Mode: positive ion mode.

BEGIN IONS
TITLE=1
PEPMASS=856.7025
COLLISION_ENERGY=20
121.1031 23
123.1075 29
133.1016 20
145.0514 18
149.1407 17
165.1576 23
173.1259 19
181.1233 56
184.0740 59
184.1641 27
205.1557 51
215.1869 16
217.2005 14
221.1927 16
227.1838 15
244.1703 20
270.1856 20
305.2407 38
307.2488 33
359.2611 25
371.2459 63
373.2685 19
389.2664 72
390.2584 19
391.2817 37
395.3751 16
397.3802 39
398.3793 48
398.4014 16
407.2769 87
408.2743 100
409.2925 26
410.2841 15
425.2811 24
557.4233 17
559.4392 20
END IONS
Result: Low-mass fragments fit 149.1407 C5H17N4O+, 133.1016 C10H13+. RT = 6.0 min

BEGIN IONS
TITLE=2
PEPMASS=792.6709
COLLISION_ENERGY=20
109.0891 3
109.1014 9 C8H13+
119.0809 3
121.0968 4
126.0912 5
155.0978 18
155.1096 8
155.1430 6 C10H19O+
157.0960 2
159.1188 4
175.1478 4 C13H19+
184.0771 4
225.1496 13 C13H21O3+
225.1797 3
265.2567 5
299.1956 2
314.3807 3
351.2246 2
367.2706 4
493.3879 100 C30H53O5+
494.3466 4
494.3892 27
494.4290 6
495.3804 10
496.5529 2
565.4108 10 C33H57O7+
577.5215 6 C37H69O4+
603.3975 6
603.5430 26
604.5044 6
604.5334 11 C38H70NO4+ (C10H20O3 lost)
604.5685 7 C39H74NO3+ (C9H16O4 lost)
605.5148 3
759.6677 16
789.2065 3
792.6824 10
END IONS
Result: Tentative composition C48H90NO7+. Class: Glycerolipids. RT = 6.0 min

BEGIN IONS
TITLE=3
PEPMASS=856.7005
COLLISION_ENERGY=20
119.0866 13 C9H11+
124.1246 24
135.1217 14
149.1333 23 C11H17+
153.1265 13 C10H17O+
161.1284 21
175.1489 15 C13H19+
184.0620 21
184.0759 21 C12H10NO+
189.1596 14
198.1378 21
215.1845 28
221.1698 18
235.2029 26
247.1568 14 C15H21NO2+•
273.2226 14 C19H29O+
303.2337 15 C20H31O2+
305.2343 32
305.2520 22
353.2580 31 C20H35NO4+•
371.2486 56
372.2585 24
389.2488 70 C27H33O2+
389.2693 100 C24H37O4+
391.2804 30
397.3832 92 C29H49+
398.3881 20
407.2764 100
408.2980 16 C20H42NO7+
409.2908 33 C31H37+
425.2789 28 C23H39NO6+•
425.3002 28
426.2848 19 C23H40NO6+
427.3124 22
601.5184 15 C39H69O4+
841.6978 14
END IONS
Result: Tentative composition C53H94NO7+. RT = 5.9 min

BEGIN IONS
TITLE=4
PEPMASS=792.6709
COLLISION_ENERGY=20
107.0862 3
109.0920 4
109.1019 8 C8H13+
119.0825 3
121.0993 4
125.0967 2
131.0876 2
135.1138 10
155.1030 3
155.1119 2
159.1140 4
161.1172 4
181.1102 2
187.1466 2
201.1700 3
213.1632 3
233.1395 2
265.2489 2
309.2151 2
377.2434 4
381.2617 2
405.2965 2
493.3603 18
493.3901 100 C30H53O5+
494.3870 34 C29H52NO5+
495.3954 7
577.4895 2
603.5382 35 C39H71O4+ (C9H19NO3 lost)
603.8126 2
604.5089 6
604.5383 14
604.5643 6 C39H74NO3+ (C9H16O4 lost)
605.5340 3
775.6097 2
775.6414 4 C48H87O7+ (NH3 lost)
792.6635 9 precursor
END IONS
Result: Tentative composition C48H90NO7+. Class: Glycerolipids. RT = 6.0 min

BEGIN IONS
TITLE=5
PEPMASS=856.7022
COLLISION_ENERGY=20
111.0383 18
147.0825 34
149.1348 12
184.0739 27 C9H12O4+•
187.1337 14 C10H19O3+
187.1497 20
189.1699 11
207.1339 14
235.1684 12 C15H23O2+
245.2323 13
249.2108 28
261.2220 18 C18H29O+
263.2283 17
279.2431 12
303.2259 24
317.2363 37 C20H31NO2+•
329.2433 17
353.2310 24 C20H33O5+
353.2455 12 C24H33O2+
371.2575 54 C24H35O3+
372.2600 12
389.2700 100 C24H37O4+
390.2710 28
391.2931 45
397.3839 79 C29H49+
398.3860 26
407.2808 93 C24H39O5+
408.2724 15 C23H38NO5+
408.2871 19
409.2736 12 C27H37O3+
409.3046 12
425.2766 20 C23H39NO6+•
427.3004 11 C31H39O+
601.4957 14
760.8118 12
821.6843 15 C53H91NO5+•
END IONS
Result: Tentative composition C53H94NO7+. RT = 5.9 min

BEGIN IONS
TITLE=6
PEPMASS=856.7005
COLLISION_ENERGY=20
121.1000 13
135.1142 11
149.1352 16
161.1358 23
175.1479 16 C13H19+
184.0767 18 C12H10NO+
201.1586 13
213.1525 12 C15H19N+•
245.2230 18
270.2322 12
305.2420 13
311.2520 19
315.2937 14 C22H37N+•
317.2468 24 C21H33O2+
343.2667 14
353.2453 18 C24H33O2+
371.2561 50 C24H35O3+
372.2587 13
373.2577 12
379.2814 12
389.2723 62 C27H35NO+•
390.2772 19
391.2694 30 C20H39O7+
391.2896 28 C27H37NO+•
395.3662 32 C29H47+
397.3840 100 C29H49+
398.3698 49
398.3987 12 C25H52NO2+
407.2754 64 C31H35+
407.2948 30 C28H39O2+
408.2789 25
409.2969 21 C24H41O5+
425.2906 33 C24H41O6+
426.2911 11
467.3788 31 C31H49NO2+•
856.7021 24 precursor
END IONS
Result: Tentative composition C53H94NO7+. RT = 5.9 min

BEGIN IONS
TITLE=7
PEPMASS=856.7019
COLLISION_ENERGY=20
117.0632 19
123.1165 27 C9H15+
131.0798 21
135.1138 20
149.1341 26
177.1569 25
184.0782 33
231.2154 19
239.2265 24
277.2590 53
289.1690 38 C17H23NO3+•
291.2372 17
293.2488 22 C19H33O2+
295.1557 18 C16H23O5+
302.2390 71
318.2383 18
323.2569 19 C20H35O3+
329.2530 18
331.2682 36
353.2472 18 C24H33O2+
371.2310 20 C19H33NO6+•
371.2652 51
372.2575 18
389.2701 50 C24H37O4+
391.2724 17 C23H37NO4+•
391.2854 42 C24H39O4+
397.3808 68 C29H49+
398.3755 17
407.2422 76 C23H35O6+
407.2715 21 C31H35+
409.3019 100
426.2945 17 C31H38O+•
557.4456 29 C35H59NO4+•
559.4379 35 C35H59O5+
601.5064 22
822.6761 35 C53H90O6+•
END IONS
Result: Tentative composition C53H94NO7+. RT = 6.0 min

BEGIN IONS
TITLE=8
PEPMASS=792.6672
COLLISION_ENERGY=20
107.0844 3
109.0971 13
109.1062 6
113.0974 5
131.0785 3
133.0980 19
135.1186 6
145.0695 4
155.1006 3
173.1228 4
181.1219 8 C11H17O2+
195.1143 4
201.1668 9
201.1740 4
202.1717 3
256.1774 3
263.1763 4
265.2563 10
266.2607 6
267.2089 3
312.1927 4
313.2051 5
340.2965 5
346.8264 4
493.3727 65
493.3956 100
493.4962 7 C33H65O2+
494.3902 36
495.3985 7
496.3260 18 C27H46NO7+
577.5222 5 C37H69O4+
603.5381 66 C39H71O4+ (C9H19NO3 lost)
604.5122 7 C34H70NO7+ (C14H20 lost)
604.5511 16 C35H74NO6+ (C13H16O lost)
610.4698 4
626.8680 3
END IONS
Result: Tentative composition C48H90NO7+. RT = 6.0 min

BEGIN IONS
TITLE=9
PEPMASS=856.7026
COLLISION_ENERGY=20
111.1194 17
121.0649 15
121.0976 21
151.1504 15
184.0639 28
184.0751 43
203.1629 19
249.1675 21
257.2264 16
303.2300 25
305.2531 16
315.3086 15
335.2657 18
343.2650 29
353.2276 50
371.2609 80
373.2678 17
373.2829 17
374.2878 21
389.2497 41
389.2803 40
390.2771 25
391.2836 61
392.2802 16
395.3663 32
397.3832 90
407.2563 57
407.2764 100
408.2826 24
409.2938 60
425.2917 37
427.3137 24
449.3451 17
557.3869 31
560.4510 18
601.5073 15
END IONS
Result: No confident match or formula. RT = 6.0 min

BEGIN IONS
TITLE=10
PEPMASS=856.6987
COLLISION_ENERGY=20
111.0416 15
112.8674 14
121.1012 11 C9H13+
147.1200 12
159.0870 16
177.1234 16
184.0269 11
185.0684 19 C8H11NO4+•
193.1284 12
199.1483 16 C15H19+
203.1796 16 C15H23+
245.2276 11 C18H29+
264.2380 13
275.2398 33
277.1478 27 C19H19NO+•
291.2327 12 C19H31O2+
295.1548 12 C16H23O5+
303.2226 12
343.2672 15
353.2424 21
371.2574 50 C24H35O3+
372.2809 16 C28H36+•
389.2548 48 C20H37O7+
389.2729 25 C27H35NO+•
390.2686 21
391.2191 28
397.3848 100 C29H49+
398.3970 22 C25H52NO2+
407.2368 32 C30H31O+
407.2670 22 C23H37NO5+•
407.2837 66 C27H37NO2+•
408.2967 36 C20H42NO7+
409.2963 12 C24H41O5+
425.2762 17 C23H39NO6+•
425.2946 11 C27H39NO3+•
837.7064 22
END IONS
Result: Tentative composition C53H94NO7+. RT = 5.9 min

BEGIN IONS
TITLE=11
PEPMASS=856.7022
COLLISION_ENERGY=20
107.0857 19 C8H11+
121.0988 19
123.1213 14
127.0386 13 C6H7O3+
135.1181 24
147.1140 20
165.1250 18
165.1627 15 C12H21+
184.0688 28
193.1220 14 C12H17O2+
201.1675 15
213.1537 15
215.1801 15 C16H23+
279.2373 14
305.2461 16 C20H33O2+
315.2278 19
319.2636 22 C21H35O2+
321.2417 19 C20H33O3+
329.2471 16 C22H33O2+
329.3215 18 C24H41+
347.2607 13 C25H33N+•
353.2482 18 C24H33O2+
357.8758 14
371.2624 75 C27H33N+•
372.2656 23
373.2742 19 C24H37O3+
389.2530 66 C20H37O7+
389.2756 92
390.2630 14 C23H36NO4+
391.2945 22
397.3836 99 C29H49+
407.2783 100 C24H39O5+
408.2926 35
409.2941 16
425.2834 66 C31H37O+
426.2804 14 C30H36NO+
END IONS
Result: Tentative composition C53H94NO7+. RT = 5.9 min

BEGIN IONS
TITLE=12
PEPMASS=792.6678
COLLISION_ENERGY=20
109.1009 11 C8H13+
119.0840 6
121.1041 4
121.1105 4
133.0976 7
145.1013 4
155.0983 4
155.1109 7
159.1233 3
175.1472 4 C13H19+
181.1234 2
191.1771 3
201.1596 3
220.1171 4
229.1505 2
235.1410 2
265.2548 16
266.2119 3
312.1958 2
338.2641 5
365.2430 2
378.2527 3
398.2317 2
418.2808 3
493.3874 100 C30H53O5+
494.3948 32 C30H54O5+•
495.3960 8
497.2555 6
565.4077 8 C33H57O7+
603.5145 7
603.5384 28 C39H71O4+ (C9H19NO3 lost)
603.9920 4
604.5197 10
604.5611 4
604.8096 6
605.5284 3
END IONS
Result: Tentative composition C48H90NO7+. RT = 6.0 min

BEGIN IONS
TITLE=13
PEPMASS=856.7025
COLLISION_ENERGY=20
135.1187 26
137.0861 63
175.1440 18
184.0688 22
184.0806 39 C5H14NO6+
207.1358 17
209.1483 17
243.2129 56
258.1824 65
261.2308 21
263.8059 16
265.2372 32
293.2455 35
301.2826 19
307.2644 100 C20H35O2+
323.2535 16
329.2463 24 C22H33O2+
335.2275 15
353.2379 21
371.2662 65
372.2401 22 C19H34NO6+
389.2676 95 C24H37O4+
390.2580 31 C27H34O2+•
391.2663 21
391.2881 16 C27H37NO+•
395.3728 22
397.3804 89 C29H49+
407.2661 75 C23H37NO5+•
408.2915 18 C27H38NO2+
409.2871 47 C31H37+
410.2411 37
425.2871 50 C24H41O6+
428.3147 53 C27H42NO3+
557.4196 16 C35H57O5+
601.5272 29
856.7084 23 precursor
END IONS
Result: Tentative composition C53H94NO7+. RT = 6.0 min

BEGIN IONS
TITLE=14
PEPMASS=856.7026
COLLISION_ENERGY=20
109.1021 13 C8H13+
111.0440 11 C6H7O2+
147.1118 13
175.1858 9
177.1650 10 C13H21+
184.0734 29 C9H12O4+•
187.1496 9
217.2029 9
257.2172 9
261.2162 10
263.2336 14
264.2489 10
278.1498 11 C16H22O4+•
279.2192 20 C17H29NO2+•
287.2257 16 C19H29NO+•
293.2514 15
299.2685 11
305.2478 11 C20H33O2+
351.2451 15
353.2466 11 C24H33O2+
371.2483 11
371.2710 33 C28H35+
373.2787 17 C27H35N+•
389.2680 90 C24H37O4+
391.2789 29
391.2977 26 C28H39O+
397.3809 51 C29H49+
398.3860 20
407.2443 13 C23H35O6+
407.2762 100
407.2953 32 C28H39O2+
408.2892 20 C27H38NO2+
409.2767 11 C30H35N+•
409.2970 22
559.4255 10 C34H57NO5+•
821.6912 17 C53H91NO5+•
END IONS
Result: Tentative composition C53H94NO7+. RT = 6.0 min

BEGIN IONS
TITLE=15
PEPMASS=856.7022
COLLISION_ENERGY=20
149.1293 13
161.1317 11 C12H17+
163.1477 13 C12H19+
184.0633 11
184.0784 15
189.1159 10
263.2453 17
273.2158 9
277.1281 10 C12H21O7+
291.2141 29
293.2473 15 C19H33O2+
305.2555 37
321.2425 12 C20H33O3+
325.2466 13
343.2737 10
353.2445 9
371.2590 26 C24H35O3+
372.2635 11
373.2759 9
389.2616 62
389.2850 24 C28H37O+
390.2714 10
391.2876 30 C27H37NO+•
392.2907 14
395.3643 11
397.3784 100
398.3894 39 C29H50+•
407.2780 91 C24H39O5+
407.2939 32 C28H39O2+
408.2697 11 C30H34N+
408.2938 12 C20H42NO7+
409.2955 19 C24H41O5+
425.2702 13 C27H37O4+
425.2827 26 C31H37O+
425.3035 11 C28H41O3+
427.3004 10 C31H39O+
END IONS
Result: Tentative composition C53H94NO7+. Class: Steroids and steroid derivatives. RT = 5.9 min

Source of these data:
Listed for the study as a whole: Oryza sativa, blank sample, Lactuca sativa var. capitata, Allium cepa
Acquired on: Waters Xevo G2 Q-Tof
Sample metadata: tissue: fruit storage parenchyma(fruit flesh); organism: Cucurbita maxima
Title: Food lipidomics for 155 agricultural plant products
